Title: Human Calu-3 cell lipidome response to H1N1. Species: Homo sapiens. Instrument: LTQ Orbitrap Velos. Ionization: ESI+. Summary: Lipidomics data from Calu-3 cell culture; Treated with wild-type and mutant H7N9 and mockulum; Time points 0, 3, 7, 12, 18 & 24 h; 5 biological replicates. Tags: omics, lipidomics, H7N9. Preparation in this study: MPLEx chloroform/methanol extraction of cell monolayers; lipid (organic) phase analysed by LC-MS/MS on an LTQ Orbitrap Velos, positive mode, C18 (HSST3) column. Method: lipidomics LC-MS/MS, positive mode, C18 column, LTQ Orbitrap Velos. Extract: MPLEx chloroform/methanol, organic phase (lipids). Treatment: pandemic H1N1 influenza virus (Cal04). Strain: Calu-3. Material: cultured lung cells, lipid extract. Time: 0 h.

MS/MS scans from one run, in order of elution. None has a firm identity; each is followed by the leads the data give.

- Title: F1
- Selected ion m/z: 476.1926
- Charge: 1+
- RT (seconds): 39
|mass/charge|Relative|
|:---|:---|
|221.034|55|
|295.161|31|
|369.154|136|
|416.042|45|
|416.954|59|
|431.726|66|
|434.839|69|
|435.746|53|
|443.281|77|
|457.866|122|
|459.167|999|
Precursor loses NH3 to 459.167. Formula candidates: C24H30NO9+ (31% of fragment height).

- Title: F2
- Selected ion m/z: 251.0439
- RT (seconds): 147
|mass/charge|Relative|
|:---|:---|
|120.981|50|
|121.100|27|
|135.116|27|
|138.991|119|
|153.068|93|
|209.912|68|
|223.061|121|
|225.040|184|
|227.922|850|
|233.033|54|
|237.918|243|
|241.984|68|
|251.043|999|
Likely inorganic or metal-containing ion. Confidence 0.80.

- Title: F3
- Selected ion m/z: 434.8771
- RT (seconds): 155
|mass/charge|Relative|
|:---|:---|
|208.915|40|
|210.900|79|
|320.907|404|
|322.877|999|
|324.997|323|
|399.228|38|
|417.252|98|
Likely inorganic or metal-containing ion. A better scan would help confirm this. Confidence 0.72.

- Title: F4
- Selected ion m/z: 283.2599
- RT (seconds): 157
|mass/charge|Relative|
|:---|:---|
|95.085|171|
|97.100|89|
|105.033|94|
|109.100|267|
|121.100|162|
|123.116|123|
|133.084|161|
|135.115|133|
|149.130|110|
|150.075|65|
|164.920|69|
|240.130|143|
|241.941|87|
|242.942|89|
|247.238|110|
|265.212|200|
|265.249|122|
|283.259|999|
Precursor loses H2O to 265.249, 2 H2O to 247.238.

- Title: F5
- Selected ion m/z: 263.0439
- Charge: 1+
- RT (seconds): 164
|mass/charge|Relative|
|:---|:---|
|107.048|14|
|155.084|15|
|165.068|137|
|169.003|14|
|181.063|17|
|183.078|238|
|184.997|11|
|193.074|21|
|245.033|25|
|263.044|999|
Precursor loses H2O to 245.033, HPO3 to 183.078, H3PO4 to 165.068. Formula candidates: C6H17O7P2+ (73% of fragment height). The first would be C6H16O7P2 as [M+H]+. Under C6H17O7P2+: fragment formulas: 245.033 C6H15O6P2+, 183.078 C6H16O4P+, 181.063 C6H14O4P+, 165.068 C6H14O3P+, 155.084 C5H16O3P+.

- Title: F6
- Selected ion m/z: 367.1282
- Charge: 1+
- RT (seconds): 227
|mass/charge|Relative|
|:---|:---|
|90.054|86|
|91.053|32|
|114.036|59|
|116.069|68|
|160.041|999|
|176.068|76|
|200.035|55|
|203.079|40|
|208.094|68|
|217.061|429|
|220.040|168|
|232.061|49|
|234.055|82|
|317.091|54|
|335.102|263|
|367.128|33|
Precursor loses CH4O to 335.102. Formula candidates: C12H23N4O7S+ (93% of fragment height).

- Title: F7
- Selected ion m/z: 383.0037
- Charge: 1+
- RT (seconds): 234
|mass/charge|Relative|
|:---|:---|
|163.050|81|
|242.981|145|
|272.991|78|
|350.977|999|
Precursor loses CH4O to 350.977. Formula candidates: C10H13N2O10P2+ (81% of fragment height). The first would be C10H12N2O10P2 as [M+H]+. Under C10H13N2O10P2+: fragment formulas: 350.977 C9H9N2O9P2+, 163.050 C8H7N2O2+.

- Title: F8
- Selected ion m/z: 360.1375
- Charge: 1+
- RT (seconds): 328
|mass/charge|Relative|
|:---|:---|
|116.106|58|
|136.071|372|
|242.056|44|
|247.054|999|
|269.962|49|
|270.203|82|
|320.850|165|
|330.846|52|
Formula candidates: C18H22N3O3S+ (42% of fragment height).
